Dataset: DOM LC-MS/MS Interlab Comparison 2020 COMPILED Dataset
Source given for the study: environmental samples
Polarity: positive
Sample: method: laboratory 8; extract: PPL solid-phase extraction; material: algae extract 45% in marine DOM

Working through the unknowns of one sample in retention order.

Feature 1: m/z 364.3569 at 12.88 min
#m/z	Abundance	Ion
55.0550	22	C4H7+
57.0706	25	C4H9+
69.0705	30	C5H9+
71.0861	20	C5H11+
81.0704	24	C6H9+
83.0861	115	C6H11+
95.0860	26	C7H11+
97.1016	35	C7H13+
100.0762	19	C5H10NO+
100.1126	97	C6H14N+
109.1015	25	C8H13+
111.0808	18	C7H11O+
114.0916	33	C6H12NO+
121.1011	17	C9H13+
220.7817	83
247.2417	21	C18H31+
282.2794	37	C18H36NO+ (C6H10 lost)
364.3570	999	precursor
Call: Ion C24H46NO+, likely [M+H]+ of C24H45NO; structure open. Estimated probability 0.70.

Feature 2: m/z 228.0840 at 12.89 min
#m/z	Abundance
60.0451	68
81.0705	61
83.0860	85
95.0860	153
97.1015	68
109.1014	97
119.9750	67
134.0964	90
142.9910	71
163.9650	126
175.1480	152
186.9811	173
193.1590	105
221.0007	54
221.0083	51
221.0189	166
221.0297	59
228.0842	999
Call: Small ions: 60.0451 C2H6NO+. No confident formula. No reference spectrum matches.

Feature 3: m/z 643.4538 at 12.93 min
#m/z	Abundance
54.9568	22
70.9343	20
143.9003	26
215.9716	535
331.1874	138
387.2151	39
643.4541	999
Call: Best ion formula, uncertain: C37H64NaO7+. This ion alone may not settle the call.

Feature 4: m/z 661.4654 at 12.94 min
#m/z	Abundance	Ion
55.9202	20
57.9501	19
117.9778	19
124.0418	21
151.1254	21
157.0834	21	C6H14NaO3+
207.0049	22
301.7093	38
349.1985	157	C18H30NaO5+
394.7030	27
405.2251	32	C21H34NaO6+
480.2784	23
546.7241	31
619.2075	23
625.4437	149
649.1180	25
661.4653	999	precursor
Call: Best ion formula, uncertain: C37H66NaO8+. Estimated probability 0.81.

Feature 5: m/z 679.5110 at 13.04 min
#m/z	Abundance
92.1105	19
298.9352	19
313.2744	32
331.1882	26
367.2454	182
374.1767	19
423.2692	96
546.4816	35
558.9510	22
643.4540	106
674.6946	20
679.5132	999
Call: Reads as inorganic or metal-containing ion. A better scan would help confirm this. Estimated probability 0.76.

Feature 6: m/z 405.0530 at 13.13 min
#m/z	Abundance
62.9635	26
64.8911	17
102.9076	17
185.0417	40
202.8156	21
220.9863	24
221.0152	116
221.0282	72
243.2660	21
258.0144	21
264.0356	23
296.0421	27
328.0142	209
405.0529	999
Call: Reads as inorganic or metal-containing ion. A better scan would help confirm this. Estimated probability 0.78.

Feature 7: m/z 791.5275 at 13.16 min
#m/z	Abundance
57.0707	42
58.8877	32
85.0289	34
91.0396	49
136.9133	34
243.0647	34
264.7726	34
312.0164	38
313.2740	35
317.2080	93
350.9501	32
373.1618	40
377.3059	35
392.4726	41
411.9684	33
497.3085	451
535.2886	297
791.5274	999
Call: Small ions: 91.0396 C3H7O3+, 85.0289 C4H5O2+, 57.0707 C4H9+. No confident formula. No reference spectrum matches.

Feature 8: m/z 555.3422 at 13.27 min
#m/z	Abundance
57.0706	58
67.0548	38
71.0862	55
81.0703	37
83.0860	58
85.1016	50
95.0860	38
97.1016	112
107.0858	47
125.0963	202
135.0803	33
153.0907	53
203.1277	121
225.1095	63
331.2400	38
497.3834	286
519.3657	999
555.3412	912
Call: Mass differences fit HCl to 519.3657. Small ions: 125.0963 C8H13O+, 97.1016 C7H13+, 83.0860 C6H11+, 71.0862 C5H11+, 57.0706 C4H9+. No confident formula. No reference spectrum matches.

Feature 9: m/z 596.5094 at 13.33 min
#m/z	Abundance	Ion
57.0706	124	C4H9+
71.0861	183	C5H11+
83.0860	45	C6H11+
85.1015	85	C6H13+
89.0602	487
133.0861	269
177.1122	117
215.1151	999
215.1284	218	C11H19O4+
239.1484	62	C10H23O6+
327.2015	71	C14H31O8+
579.4827	169	C32H67O8+ (NH3 lost)
Call: Best ion formula, uncertain: C32H70NO8+. Estimated probability 0.79.

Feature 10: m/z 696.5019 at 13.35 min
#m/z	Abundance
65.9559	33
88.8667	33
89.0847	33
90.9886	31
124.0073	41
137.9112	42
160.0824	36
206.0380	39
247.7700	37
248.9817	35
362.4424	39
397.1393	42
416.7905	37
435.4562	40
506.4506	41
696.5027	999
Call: Composition C37H71NNaO9+; not identified further. This ion alone may not settle the call.

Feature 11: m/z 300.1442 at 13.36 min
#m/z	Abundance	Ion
72.0450	28	C3H6NO+
82.0656	11	C5H8N+
88.0220	14
106.0656	66	C7H8N+
141.9045	11
258.9857	11
269.1142	11
269.6979	12
282.1338	17	C14H20NO5+ (H2O lost)
300.1444	999	precursor
Call: Best ion formula, uncertain: C14H22NO6+. Estimated probability 0.51.

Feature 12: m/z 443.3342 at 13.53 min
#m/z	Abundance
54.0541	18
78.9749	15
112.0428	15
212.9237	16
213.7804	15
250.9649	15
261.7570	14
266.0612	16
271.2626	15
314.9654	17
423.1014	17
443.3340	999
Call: Composition C23H48NaO6+; not identified further. This ion alone may not settle the call.

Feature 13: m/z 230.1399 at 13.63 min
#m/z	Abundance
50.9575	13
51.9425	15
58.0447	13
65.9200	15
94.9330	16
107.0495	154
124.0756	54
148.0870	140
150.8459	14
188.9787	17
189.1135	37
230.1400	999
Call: Composition C12H16N5+; not identified further. This ion alone may not settle the call.

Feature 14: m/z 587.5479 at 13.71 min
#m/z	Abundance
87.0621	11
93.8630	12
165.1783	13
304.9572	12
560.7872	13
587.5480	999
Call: Composition C36H72N2NaO2+; not identified further. This ion alone may not settle the call.

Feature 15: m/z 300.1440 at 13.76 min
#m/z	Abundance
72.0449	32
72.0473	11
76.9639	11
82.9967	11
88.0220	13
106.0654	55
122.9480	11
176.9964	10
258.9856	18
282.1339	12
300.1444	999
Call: Mass differences fit H2O to 282.1339. Small ions: 106.0654 C7H8N+, 72.0449 C3H6NO+. No confident formula. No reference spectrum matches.
